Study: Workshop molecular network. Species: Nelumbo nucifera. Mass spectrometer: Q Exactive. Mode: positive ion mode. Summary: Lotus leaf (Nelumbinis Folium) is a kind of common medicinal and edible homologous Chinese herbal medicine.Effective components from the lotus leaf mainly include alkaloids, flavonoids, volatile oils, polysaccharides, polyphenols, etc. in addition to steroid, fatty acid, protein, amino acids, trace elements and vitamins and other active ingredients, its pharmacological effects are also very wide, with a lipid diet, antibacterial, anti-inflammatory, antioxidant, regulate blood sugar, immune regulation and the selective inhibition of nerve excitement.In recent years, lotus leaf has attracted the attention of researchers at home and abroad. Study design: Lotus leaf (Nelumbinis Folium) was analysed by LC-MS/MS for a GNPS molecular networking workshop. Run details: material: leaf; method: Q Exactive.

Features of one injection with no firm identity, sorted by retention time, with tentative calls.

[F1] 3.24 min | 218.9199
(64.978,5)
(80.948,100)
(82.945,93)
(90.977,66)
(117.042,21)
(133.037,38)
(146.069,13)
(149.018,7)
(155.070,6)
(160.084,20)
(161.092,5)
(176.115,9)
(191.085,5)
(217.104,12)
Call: No formula scored well. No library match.

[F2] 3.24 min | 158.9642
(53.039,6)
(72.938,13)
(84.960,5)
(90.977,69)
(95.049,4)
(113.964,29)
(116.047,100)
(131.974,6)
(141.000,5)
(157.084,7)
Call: Reads as inorganic or metal-containing ion. (p = 0.80)

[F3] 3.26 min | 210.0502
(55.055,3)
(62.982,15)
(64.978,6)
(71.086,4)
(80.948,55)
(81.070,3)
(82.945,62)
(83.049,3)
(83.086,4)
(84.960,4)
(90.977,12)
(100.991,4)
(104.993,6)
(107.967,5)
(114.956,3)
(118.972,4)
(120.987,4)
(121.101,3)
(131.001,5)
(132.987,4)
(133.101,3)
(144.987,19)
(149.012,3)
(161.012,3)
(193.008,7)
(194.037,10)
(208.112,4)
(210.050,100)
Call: No formula scored well. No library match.

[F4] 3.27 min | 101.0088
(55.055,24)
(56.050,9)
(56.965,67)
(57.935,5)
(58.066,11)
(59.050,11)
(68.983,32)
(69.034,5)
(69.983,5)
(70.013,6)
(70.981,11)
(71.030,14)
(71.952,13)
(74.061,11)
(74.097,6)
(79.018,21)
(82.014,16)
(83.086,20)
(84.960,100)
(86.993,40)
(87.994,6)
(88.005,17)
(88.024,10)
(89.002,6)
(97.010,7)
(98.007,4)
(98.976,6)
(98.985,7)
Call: Mass differences fit CH4O to 68.983. No formula scored well. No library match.

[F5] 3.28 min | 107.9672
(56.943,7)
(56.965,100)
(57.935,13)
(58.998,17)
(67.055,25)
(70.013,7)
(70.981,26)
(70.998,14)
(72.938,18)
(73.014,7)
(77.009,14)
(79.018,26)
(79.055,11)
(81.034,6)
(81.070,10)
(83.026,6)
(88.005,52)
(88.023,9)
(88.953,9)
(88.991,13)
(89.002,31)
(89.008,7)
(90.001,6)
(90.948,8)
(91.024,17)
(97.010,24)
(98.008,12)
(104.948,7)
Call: No formula scored well. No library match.

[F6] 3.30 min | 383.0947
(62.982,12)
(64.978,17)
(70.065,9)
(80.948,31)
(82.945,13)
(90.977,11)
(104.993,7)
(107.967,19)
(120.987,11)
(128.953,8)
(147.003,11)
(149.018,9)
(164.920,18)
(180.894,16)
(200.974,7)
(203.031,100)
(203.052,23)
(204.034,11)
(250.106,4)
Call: Tentative composition C15H20NaO10+. Much of the strong signal is not assigned to this ion.

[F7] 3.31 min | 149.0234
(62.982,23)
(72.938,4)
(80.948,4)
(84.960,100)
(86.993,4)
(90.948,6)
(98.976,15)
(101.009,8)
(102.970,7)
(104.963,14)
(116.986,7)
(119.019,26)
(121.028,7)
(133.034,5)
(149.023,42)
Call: Reads as inorganic or metal-containing ion. (p = 0.80)

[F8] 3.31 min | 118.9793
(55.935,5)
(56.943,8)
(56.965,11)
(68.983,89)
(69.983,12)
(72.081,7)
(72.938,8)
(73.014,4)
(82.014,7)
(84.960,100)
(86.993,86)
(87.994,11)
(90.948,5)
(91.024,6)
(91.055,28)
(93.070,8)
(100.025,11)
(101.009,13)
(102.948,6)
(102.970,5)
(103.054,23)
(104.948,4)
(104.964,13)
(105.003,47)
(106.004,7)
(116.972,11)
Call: Reads as inorganic or metal-containing ion. (p = 0.80)

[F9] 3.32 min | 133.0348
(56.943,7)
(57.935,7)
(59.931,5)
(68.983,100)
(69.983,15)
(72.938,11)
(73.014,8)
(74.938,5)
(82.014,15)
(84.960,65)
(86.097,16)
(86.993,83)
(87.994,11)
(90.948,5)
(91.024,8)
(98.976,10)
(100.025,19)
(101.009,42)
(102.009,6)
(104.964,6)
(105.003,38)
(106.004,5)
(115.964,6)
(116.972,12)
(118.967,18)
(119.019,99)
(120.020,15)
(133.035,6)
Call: Probably not a sample metabolite as such: magnesium adduct ion, MgC3H9O4+. (p = 0.57)

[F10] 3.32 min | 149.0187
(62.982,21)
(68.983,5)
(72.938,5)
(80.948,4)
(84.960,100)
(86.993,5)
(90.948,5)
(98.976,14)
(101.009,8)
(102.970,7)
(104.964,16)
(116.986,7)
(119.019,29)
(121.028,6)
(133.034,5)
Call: Reads as inorganic or metal-containing ion. (p = 0.80)

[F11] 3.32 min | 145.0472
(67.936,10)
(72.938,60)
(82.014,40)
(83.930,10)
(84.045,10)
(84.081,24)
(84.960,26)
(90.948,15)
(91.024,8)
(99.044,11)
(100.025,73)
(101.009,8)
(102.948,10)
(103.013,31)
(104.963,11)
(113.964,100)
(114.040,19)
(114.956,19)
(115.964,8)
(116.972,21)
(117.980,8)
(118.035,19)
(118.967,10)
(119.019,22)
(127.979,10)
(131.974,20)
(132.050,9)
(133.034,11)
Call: No formula scored well. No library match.

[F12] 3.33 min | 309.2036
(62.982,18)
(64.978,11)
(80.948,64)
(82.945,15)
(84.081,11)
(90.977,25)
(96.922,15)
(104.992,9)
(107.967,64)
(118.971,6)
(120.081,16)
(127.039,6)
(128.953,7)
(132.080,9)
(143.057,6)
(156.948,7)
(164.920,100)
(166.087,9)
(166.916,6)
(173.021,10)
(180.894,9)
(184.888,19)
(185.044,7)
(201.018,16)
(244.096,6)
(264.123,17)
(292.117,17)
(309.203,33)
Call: Small ions: 132.080 C9H10N+, 120.081 C8H10N+, 84.081 C5H10N+. No formula scored well. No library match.

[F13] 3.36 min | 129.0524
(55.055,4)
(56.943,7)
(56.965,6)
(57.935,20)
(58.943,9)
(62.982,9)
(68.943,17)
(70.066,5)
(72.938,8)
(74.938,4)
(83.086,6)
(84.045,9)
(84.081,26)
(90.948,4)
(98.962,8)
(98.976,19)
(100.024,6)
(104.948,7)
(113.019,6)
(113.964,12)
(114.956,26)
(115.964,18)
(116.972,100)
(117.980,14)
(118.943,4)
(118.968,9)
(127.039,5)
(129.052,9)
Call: Small ions: 127.039 C6H7O3+, 84.045 C4H6NO+. No formula scored well. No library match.

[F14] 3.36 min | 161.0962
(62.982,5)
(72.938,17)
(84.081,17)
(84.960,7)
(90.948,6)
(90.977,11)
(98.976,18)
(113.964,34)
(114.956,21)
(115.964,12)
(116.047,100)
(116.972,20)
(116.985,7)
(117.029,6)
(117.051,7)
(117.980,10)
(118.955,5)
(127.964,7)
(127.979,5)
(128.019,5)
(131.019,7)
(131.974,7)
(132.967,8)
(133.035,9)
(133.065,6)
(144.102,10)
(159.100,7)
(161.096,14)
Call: Small ions: 133.065 C9H9O+, 84.081 C5H10N+. No formula scored well. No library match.

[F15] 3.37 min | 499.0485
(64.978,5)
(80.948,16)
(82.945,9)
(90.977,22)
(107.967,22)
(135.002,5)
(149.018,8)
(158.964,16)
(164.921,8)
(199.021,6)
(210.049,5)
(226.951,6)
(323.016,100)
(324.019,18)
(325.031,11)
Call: C21H16NaO13+; most likely C21H16O13 as [M+Na]+. No structure assigned.

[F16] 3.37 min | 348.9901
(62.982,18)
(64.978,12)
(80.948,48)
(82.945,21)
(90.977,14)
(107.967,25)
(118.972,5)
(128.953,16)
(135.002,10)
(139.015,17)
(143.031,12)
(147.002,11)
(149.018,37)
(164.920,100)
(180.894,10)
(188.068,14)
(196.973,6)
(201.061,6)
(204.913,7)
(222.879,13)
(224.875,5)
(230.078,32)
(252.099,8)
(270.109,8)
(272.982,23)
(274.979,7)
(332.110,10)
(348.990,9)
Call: Reads as inorganic or metal-containing ion. (p = 0.80)

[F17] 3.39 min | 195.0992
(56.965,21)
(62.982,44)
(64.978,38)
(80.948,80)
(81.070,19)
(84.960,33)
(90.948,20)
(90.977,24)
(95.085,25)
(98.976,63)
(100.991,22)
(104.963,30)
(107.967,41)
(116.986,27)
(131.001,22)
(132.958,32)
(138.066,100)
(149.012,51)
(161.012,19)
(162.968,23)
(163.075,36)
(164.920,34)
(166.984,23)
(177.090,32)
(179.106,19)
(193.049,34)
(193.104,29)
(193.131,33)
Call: Mass differences fit H2O to 177.090. Small ions: 138.066 C6H8N3O+, 95.085 C7H11+, 81.070 C6H9+. No formula scored well. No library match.

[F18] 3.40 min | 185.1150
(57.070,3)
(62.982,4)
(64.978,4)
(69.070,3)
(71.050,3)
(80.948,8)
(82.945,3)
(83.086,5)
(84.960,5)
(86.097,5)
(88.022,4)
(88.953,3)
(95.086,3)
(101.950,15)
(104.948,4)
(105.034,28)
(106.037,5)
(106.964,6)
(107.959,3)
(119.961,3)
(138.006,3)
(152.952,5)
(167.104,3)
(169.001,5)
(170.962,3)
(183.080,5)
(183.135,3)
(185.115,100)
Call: Small ions: 57.070 C4H9+. No formula scored well. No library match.

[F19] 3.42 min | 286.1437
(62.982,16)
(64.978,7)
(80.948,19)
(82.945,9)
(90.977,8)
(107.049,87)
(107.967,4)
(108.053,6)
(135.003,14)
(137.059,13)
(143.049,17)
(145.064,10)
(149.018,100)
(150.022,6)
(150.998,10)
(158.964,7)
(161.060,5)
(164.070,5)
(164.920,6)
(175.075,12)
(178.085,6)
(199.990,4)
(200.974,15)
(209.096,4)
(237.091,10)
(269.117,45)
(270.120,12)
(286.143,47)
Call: Ion formula C17H20NO3+; adduct and structure open.
